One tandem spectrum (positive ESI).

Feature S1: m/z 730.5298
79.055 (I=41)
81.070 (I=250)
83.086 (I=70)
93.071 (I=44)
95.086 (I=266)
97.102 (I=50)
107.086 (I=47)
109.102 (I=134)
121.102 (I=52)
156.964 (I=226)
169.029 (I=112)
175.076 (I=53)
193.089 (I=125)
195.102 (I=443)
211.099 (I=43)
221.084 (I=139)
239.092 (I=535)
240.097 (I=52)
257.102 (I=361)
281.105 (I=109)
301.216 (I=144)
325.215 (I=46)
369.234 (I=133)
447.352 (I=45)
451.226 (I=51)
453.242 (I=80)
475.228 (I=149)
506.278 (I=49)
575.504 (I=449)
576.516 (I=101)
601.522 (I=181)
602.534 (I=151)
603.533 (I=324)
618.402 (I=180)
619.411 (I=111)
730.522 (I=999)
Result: By mass alone: 121.102 C9H13+, 109.102 C8H13+, 107.086 C8H11+, 97.102 C7H13+, 95.086 C7H11+, 93.071 C7H9+, 83.086 C6H11+, 81.070 C6H9+, 79.055 C6H7+. Candidate ion formulas, none certain: C40H76NO8S+, score 0.15. Retention time: 389 s.

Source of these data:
Sample origin: Zea mays with Bacillus subtilis
Acquired on: Q-Exactive
Preparation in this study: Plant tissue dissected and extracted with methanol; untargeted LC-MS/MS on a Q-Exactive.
Material: corn plant tissue
Extract: methanol
Treatment: Bacillus subtilis inoculation
Study: Corn-Bacillus Interaction V
Accession: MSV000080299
